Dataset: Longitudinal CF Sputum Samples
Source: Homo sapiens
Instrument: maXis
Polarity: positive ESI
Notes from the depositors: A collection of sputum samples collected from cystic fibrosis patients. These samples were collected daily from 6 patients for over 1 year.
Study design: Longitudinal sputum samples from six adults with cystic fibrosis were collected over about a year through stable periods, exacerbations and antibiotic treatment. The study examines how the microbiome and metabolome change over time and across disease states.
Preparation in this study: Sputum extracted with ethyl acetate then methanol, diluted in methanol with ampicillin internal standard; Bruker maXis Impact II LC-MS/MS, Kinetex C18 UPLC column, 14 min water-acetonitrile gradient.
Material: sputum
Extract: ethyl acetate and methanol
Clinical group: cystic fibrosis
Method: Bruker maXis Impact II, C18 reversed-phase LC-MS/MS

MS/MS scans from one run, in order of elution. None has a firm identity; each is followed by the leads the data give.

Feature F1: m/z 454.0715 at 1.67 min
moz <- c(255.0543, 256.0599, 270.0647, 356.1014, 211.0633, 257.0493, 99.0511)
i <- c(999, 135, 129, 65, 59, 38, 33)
label <- c(NA, NA, NA, "C13H18N5O5S+", NA, NA, NA)
ID: Tentative composition C13H20N5O9S2+.
Possible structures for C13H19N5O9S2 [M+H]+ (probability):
- SQ 26, CC(NS(=O)(=O)O)C(NC(=O)C(=NOC(C)(C)C(=O)O)c1csc(N)n1)C(=O)O, p=49%
- something else, p=51%

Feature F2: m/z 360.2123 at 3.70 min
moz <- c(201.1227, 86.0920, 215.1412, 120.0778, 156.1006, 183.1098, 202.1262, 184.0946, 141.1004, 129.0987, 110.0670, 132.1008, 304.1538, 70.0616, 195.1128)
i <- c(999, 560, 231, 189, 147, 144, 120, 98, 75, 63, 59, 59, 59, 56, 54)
label <- c("C9H17N2O3+", NA, NA, "C3H10N3O2+", "C8H14NO2+", NA, NA, "C4H14N3O5+", NA, NA, NA, "C6H14NO2+", NA, NA, "C10H15N2O2+")
ID: Tentatively Asp-Leu-Ile, CCC(C)C(NC(=O)C(CC(C)C)NC(=O)C(N)CC(=O)O)C(=O)O or a related isomer (C16H29N3O6, [M+H]+). Class: Polypeptides.
Possible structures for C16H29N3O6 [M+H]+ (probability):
- Asp-Ile-Ile, CCC(C)C(NC(=O)C(NC(=O)C(N)CC(=O)O)C(C)CC)C(=O)O, p=11%
- Asp-Leu-Ile, CCC(C)C(NC(=O)C(CC(C)C)NC(=O)C(N)CC(=O)O)C(=O)O, p=8%
- Asp-Leu-Leu, CC(C)CC(NC(=O)C(CC(C)C)NC(=O)C(N)CC(=O)O)C(=O)O, p=7%
- Asp-Ile-Leu, CCC(C)C(NC(=O)C(N)CC(=O)O)C(=O)NC(CC(C)C)C(=O)O, p=7%
- something else, p=67%

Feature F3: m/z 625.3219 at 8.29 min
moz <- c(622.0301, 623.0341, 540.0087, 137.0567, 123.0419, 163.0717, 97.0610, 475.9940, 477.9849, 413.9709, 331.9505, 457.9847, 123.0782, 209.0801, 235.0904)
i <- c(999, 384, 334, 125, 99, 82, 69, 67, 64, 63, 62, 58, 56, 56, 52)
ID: Tentative composition C27H53NaO12P+. The selected precursor is its M+2 isotope peak.

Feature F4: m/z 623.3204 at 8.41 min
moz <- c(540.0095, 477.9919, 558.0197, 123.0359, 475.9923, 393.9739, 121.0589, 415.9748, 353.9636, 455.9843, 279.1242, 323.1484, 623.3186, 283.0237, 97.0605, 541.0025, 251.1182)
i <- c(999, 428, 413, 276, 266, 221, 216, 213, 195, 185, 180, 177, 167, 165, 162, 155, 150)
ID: Ion formula C27H53NaO12P+; adduct and structure open. This scan alone may not settle the call.

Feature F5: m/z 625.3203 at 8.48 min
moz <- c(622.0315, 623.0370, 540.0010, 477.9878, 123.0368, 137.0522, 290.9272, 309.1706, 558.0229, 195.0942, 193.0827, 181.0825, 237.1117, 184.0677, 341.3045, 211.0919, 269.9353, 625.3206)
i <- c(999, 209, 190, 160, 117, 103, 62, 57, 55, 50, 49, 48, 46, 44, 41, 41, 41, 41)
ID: Tentative composition C27H53NaO12P+. The selected precursor is its M+2 isotope peak.

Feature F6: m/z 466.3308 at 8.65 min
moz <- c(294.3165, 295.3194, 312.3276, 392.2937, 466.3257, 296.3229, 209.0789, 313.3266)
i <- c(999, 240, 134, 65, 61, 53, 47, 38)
label <- c("C20H40N+", NA, "C20H42NO+", "C20H43NO4P+", "C23H49NO6P+ (precursor)", NA, NA, NA)
ID: Tentatively the lipid LPE O-18:1 (C23H48NO6P, [M+H]+). Another ion of the same compound would help confirm this.

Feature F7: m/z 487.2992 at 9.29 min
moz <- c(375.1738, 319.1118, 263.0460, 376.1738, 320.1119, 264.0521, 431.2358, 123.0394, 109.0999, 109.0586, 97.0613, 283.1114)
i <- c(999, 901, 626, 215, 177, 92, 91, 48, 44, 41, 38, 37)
label <- c("C21H28O4P+", "C17H20O4P+", "C13H12O4P+", NA, NA, NA, "C25H36O4P+", NA, "C8H13+", NA, NA, NA)
ID: Tentatively CC(C)(C)c1cc2c(c(C(C)(C)C)c1)OP(=O)(O)Oc1c(cc(C(C)(C)C)cc1C(C)(C)C)C2 (C29H43O4P, [M+H]+).
Possible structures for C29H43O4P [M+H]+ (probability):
- CC(C)(C)c1cc2c(c(C(C)(C)C)c1)OP(=O)(O)Oc1c(cc(C(C)(C)C)cc1C(C)(C)C)C2, p=58%
- something else, p=42%

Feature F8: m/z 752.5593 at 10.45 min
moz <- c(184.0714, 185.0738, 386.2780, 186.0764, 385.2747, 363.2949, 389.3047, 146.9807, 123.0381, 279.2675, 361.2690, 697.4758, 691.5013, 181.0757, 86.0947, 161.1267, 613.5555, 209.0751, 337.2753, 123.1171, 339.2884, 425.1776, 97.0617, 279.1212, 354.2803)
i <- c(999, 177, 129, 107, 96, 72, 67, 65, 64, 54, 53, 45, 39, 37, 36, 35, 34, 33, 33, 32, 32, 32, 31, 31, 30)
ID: Tentative composition C43H79NO7P+.

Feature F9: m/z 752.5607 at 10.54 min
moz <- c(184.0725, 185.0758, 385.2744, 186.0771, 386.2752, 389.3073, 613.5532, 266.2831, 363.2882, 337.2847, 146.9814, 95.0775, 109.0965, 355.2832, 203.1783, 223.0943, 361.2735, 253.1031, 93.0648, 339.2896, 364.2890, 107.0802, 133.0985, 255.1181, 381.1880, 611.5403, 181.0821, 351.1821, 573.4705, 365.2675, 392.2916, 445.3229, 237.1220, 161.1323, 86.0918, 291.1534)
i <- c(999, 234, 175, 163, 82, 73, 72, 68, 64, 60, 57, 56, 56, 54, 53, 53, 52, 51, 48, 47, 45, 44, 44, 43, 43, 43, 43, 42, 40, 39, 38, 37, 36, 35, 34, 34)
label <- c("C5H15NO4P+", NA, NA, NA, NA, "C25H41O3+", NA, "C18H36N+", "C23H39O3+", "C18H42O3P+", NA, NA, NA, "C21H39O4+", "C15H23+", NA, "C23H37O3+", "C20H13+", NA, "C21H39O3+", NA, NA, NA, "C20H15+", NA, "C41H71O3+", NA, NA, NA, NA, NA, NA, NA, NA, NA, NA)
ID: Tentative composition C43H79NO7P+.

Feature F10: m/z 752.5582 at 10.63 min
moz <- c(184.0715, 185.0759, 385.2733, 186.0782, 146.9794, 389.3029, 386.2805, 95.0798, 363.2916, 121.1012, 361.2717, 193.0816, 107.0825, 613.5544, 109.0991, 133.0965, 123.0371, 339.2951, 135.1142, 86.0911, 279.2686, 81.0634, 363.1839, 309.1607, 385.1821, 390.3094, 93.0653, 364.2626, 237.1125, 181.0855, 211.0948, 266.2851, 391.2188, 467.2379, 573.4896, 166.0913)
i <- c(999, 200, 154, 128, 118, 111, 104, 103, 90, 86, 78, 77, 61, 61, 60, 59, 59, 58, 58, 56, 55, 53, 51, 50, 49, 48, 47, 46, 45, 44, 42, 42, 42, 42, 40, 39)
label <- c(NA, NA, NA, NA, NA, "C25H41O3+", "C21H41NO3P+", NA, "C23H39O3+", "C9H13+", "C23H37O3+", NA, NA, "C41H73O3+", NA, NA, NA, NA, NA, NA, "C19H35O+", NA, NA, "C17H26O3P+", NA, NA, NA, NA, "C13H17O4+", "C10H13O3+", "C11H15O4+", "C18H36N+", NA, NA, NA, NA)
ID: Ion C43H79NO7P+, likely [M+H]+ of C43H78NO7P; structure open.

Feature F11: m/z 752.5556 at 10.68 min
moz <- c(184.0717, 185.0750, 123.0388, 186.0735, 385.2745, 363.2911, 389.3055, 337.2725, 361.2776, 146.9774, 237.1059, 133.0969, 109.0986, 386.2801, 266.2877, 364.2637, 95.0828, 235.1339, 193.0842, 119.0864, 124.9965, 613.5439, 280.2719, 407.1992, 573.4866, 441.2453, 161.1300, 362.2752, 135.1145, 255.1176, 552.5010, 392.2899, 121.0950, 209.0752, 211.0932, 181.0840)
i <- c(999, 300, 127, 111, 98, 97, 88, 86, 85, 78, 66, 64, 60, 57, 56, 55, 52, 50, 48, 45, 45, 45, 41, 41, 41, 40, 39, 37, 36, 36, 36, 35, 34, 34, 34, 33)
label <- c("C5H15NO4P+", NA, NA, NA, NA, "C23H39O3+", "C25H41O3+", "C21H37O3+", NA, NA, NA, NA, NA, "C21H41NO3P+", NA, NA, NA, "C14H19O3+", NA, "C9H11+", NA, NA, NA, NA, "C37H65O4+", NA, NA, NA, NA, NA, NA, NA, NA, NA, NA, NA)
ID: Ion C43H79NO7P+, likely [M+H]+ of C43H78NO7P; structure open.

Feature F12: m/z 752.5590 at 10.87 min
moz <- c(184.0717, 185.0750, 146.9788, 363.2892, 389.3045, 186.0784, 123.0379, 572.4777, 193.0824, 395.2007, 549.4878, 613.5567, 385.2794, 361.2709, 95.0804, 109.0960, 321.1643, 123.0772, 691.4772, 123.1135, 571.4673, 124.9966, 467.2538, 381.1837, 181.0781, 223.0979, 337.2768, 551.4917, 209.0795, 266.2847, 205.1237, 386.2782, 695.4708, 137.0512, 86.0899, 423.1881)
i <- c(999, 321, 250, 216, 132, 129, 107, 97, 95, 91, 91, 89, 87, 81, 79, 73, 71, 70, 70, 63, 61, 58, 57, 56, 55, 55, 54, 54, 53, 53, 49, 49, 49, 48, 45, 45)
label <- c("C5H15NO4P+", NA, NA, "C23H39O3+", "C25H41O3+", NA, NA, NA, NA, NA, "C35H65O4+", "C41H73O3+", NA, "C23H37O3+", NA, NA, NA, NA, NA, NA, NA, NA, "C25H40O6P+", NA, NA, "C12H15O4+", NA, NA, "C11H13O4+", "C18H36N+", "C13H17O2+", NA, NA, NA, NA, NA)
ID: Tentative composition C43H79NO7P+.

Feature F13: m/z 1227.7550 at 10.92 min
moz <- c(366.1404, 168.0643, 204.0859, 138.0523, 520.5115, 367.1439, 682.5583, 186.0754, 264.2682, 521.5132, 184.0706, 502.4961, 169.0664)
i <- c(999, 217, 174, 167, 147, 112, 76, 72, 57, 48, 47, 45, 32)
label <- c("C14H24NO10+", "C8H10NO3+", "C8H14NO5+", NA, NA, NA, NA, "C8H12NO4+", "C18H34N+", NA, NA, "C34H64NO+", NA)
ID: Tentatively CCCCCCCCCCCCCC=CC(O)C(COC1OC(CO)C(OC2OC(CO)C(OC3OC(CO)C(O)C(O)C3NC(C)=O)C(OC3OC(CO)C(O)C(O)C3O)C2O)C(O)C1O)NC(=O)CCCCCCCCCCCCCCC or a related isomer (C60H110N2O23, [M+H]+).

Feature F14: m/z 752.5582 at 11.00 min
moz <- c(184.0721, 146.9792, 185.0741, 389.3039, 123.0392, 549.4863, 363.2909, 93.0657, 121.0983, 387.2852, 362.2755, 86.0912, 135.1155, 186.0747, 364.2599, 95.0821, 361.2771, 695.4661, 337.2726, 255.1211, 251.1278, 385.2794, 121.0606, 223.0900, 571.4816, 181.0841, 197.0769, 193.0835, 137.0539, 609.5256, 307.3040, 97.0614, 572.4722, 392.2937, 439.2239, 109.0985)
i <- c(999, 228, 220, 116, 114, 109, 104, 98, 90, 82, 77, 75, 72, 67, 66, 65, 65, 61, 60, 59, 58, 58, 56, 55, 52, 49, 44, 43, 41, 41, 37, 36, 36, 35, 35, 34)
label <- c("C5H15NO4P+", NA, NA, "C25H41O3+", NA, "C35H65O4+", "C23H39O3+", NA, NA, NA, NA, NA, "C10H15+", NA, "C18H39NO4P+", NA, NA, NA, "C21H37O3+", NA, "C14H19O4+", NA, NA, NA, NA, NA, NA, NA, NA, NA, NA, NA, NA, NA, NA, NA)
ID: Tentative composition C43H79NO7P+.

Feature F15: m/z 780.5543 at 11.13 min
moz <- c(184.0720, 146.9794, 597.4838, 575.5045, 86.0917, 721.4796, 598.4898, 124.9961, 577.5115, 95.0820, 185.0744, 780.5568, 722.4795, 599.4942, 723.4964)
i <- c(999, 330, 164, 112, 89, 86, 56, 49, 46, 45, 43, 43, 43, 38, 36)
label <- c(NA, NA, NA, NA, NA, "C39H71NaO8P+", NA, NA, NA, NA, NA, "C42H80NNaO8P+ (precursor)", "C38H70NNaO8P+", NA, NA)
ID: Tentative composition C42H80NNaO8P+.

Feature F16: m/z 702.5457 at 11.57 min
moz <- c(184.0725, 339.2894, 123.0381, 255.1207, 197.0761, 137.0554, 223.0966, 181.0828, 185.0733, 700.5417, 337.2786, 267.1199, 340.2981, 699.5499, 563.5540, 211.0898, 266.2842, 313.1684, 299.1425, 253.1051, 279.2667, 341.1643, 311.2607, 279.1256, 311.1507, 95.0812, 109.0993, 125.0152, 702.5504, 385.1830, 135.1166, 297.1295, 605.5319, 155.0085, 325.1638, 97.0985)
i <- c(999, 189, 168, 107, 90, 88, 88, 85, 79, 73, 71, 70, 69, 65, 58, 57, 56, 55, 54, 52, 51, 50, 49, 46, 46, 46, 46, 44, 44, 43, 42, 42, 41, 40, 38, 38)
label <- c("C5H15NO4P+", "C21H39O3+", NA, NA, NA, NA, "C12H15O4+", NA, NA, NA, NA, NA, "C24H38N+", NA, NA, NA, "C18H36N+", NA, NA, NA, "C19H35O+", NA, NA, NA, NA, NA, NA, NA, "C39H77NO7P+ (precursor)", NA, "C10H15+", NA, NA, NA, NA, NA)
ID: Tentative composition C39H77NO7P+.
